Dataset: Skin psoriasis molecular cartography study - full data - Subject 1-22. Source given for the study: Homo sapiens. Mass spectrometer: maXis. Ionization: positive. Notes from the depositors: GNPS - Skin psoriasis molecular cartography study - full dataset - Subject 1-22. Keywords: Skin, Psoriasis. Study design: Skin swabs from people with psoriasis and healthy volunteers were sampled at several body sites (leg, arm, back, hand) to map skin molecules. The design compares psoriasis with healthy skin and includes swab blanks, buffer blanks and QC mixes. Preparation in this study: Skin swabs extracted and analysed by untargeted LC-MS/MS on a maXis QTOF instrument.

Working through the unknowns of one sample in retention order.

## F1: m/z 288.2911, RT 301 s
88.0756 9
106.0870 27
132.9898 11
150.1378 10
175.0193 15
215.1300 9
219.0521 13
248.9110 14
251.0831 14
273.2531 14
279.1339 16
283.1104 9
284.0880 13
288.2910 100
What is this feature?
Tentative composition C17H38NO2+. A better scan would help confirm this.

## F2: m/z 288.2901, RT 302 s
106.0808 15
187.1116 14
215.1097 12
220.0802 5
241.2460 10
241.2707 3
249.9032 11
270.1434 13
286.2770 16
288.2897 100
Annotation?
Tentative composition C17H38NO2+.

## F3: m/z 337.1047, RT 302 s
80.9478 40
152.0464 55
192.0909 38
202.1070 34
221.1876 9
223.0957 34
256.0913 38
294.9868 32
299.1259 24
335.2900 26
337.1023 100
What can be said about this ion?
Tentative composition C18H18NaO5+. Another ion of the same compound would help confirm this.

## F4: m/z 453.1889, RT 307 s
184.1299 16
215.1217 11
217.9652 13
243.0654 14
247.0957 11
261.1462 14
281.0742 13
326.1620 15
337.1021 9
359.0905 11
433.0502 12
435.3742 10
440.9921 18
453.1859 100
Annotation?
Tentative composition C24H30NaO7+. Another ion of the same compound would help confirm this.

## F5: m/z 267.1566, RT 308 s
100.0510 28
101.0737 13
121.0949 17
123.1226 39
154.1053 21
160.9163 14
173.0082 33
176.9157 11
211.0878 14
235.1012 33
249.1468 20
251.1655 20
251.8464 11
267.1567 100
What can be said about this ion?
Tentative composition C15H23O4+. A better scan would help confirm this. Much of the strong signal is not assigned to this ion.

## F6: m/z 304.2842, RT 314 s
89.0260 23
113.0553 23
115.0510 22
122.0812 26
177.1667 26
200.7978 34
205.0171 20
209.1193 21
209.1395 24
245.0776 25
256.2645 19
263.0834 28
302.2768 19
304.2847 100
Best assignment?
Tentative composition C17H38NO3+. A better scan would help confirm this. Much of the strong signal is not assigned to this ion.

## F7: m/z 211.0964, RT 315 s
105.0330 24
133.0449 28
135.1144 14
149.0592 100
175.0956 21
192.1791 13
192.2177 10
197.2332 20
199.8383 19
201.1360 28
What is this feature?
Tentatively 2-(2-Hydroxyethoxy)ethyl benzoate, O=C(OCCOCCO)c1ccccc1 (C11H14O4, [M+H]+).

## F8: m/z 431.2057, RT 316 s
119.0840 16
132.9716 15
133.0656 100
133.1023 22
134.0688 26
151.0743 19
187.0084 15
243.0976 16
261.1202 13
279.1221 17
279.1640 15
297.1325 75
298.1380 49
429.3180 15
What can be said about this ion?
Tentative composition C24H31O7+.

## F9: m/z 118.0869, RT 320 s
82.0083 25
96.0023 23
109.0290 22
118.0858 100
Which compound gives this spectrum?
Tentative composition C5H12NO2+. A better scan would help confirm this.

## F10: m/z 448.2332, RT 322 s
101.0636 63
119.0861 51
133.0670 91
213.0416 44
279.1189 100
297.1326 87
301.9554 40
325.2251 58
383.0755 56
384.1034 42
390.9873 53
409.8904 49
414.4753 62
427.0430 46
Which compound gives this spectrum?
Tentative composition C24H34NO7+. Another ion of the same compound would help confirm this. Much of the strong signal is not assigned to this ion.

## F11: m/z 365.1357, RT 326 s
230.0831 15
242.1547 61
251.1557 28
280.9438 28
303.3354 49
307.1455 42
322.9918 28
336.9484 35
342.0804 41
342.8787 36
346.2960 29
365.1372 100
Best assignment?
Tentative composition C20H22NaO5+. Another ion of the same compound would help confirm this. Much of the strong signal is not assigned to this ion.

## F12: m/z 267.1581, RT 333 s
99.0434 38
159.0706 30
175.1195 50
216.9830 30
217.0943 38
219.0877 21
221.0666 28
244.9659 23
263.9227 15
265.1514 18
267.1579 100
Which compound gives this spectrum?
Tentative composition C15H23O4+. A better scan would help confirm this. Much of the strong signal is not assigned to this ion.

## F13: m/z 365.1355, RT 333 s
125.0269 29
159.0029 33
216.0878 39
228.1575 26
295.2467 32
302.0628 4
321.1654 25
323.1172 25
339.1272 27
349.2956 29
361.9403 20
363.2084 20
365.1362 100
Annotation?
Tentative composition C20H22NaO5+. Another ion of the same compound would help confirm this. Much of the strong signal is not assigned to this ion.

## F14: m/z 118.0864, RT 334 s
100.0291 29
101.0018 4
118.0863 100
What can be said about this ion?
Tentative composition C5H12NO2+. A better scan would help confirm this.

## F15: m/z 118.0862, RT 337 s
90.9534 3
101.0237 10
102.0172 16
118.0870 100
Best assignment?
Ion formula C5H12NO2+; adduct and structure open.

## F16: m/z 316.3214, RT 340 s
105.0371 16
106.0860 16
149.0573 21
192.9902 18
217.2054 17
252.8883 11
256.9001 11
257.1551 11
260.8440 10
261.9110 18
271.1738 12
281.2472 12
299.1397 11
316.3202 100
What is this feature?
Tentative composition C19H42NO2+. A better scan would help confirm this.

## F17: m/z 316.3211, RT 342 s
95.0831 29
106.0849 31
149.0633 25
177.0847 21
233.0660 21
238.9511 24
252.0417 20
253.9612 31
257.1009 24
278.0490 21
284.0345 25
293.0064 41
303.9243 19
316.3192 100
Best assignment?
Tentative composition C19H42NO2+. A better scan would help confirm this. Much of the strong signal is not assigned to this ion.

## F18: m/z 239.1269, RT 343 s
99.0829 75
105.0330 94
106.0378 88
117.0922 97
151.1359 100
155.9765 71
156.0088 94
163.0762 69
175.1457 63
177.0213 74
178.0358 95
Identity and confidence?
Tentative composition C13H19O4+. The call may need more than this one scan. Much of the strong signal is not assigned to this ion.

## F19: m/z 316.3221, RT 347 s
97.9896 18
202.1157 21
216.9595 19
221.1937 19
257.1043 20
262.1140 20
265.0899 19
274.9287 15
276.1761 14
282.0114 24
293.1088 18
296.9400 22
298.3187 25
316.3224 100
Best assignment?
Tentative composition C19H42NO2+. A better scan would help confirm this. Much of the strong signal is not assigned to this ion.

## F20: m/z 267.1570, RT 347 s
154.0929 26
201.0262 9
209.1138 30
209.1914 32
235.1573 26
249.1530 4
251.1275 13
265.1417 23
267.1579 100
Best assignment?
Tentative composition C15H23O4+. A better scan would help confirm this.

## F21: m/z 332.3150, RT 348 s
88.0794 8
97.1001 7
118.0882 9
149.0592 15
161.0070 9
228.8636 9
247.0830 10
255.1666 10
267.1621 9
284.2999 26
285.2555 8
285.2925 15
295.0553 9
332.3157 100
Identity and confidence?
Fragments with one fitting formula: 97.1001 C7H13+. No formula scored well. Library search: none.

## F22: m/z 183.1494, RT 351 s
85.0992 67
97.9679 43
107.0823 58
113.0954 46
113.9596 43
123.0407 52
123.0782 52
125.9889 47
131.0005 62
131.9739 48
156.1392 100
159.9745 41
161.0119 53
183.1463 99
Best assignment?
Losses from the precursor: HCN to 156.1392. Fragments with one fitting formula: 156.1392 C9H18NO+. No formula scored well. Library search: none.

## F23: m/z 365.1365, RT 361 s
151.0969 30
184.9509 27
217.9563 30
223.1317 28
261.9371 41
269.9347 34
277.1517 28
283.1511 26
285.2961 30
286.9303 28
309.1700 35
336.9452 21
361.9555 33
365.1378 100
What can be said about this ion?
Tentative composition C20H22NaO5+. A better scan would help confirm this. Much of the strong signal is not assigned to this ion.

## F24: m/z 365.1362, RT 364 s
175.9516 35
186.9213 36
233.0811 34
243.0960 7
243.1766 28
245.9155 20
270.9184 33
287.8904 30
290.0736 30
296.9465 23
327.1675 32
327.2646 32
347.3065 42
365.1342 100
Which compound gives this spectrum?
Tentative composition C20H22NaO5+. A better scan would help confirm this. Much of the strong signal is not assigned to this ion.

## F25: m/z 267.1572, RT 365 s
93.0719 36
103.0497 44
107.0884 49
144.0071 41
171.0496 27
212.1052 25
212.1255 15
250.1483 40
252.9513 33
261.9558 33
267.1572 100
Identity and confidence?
Tentative composition C15H23O4+. A better scan would help confirm this. Much of the strong signal is not assigned to this ion.

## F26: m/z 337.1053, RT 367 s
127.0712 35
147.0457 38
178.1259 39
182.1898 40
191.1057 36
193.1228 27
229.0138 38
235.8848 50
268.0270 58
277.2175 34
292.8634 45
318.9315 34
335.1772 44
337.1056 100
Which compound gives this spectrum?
Tentative composition C18H18NaO5+. Another ion of the same compound would help confirm this. Much of the strong signal is not assigned to this ion.

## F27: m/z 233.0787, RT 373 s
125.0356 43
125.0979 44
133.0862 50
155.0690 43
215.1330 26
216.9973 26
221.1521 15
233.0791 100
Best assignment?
Tentative composition C11H14NaO4+.

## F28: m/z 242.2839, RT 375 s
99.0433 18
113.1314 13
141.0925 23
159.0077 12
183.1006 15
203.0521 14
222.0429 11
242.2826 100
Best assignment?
Ion formula C16H36N+; adduct and structure open.

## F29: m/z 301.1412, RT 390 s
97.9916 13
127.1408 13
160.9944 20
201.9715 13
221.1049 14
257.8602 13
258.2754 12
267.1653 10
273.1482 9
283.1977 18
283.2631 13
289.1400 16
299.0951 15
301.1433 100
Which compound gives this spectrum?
Tentative composition C16H22NaO4+. A better scan would help confirm this. Much of the strong signal is not assigned to this ion.
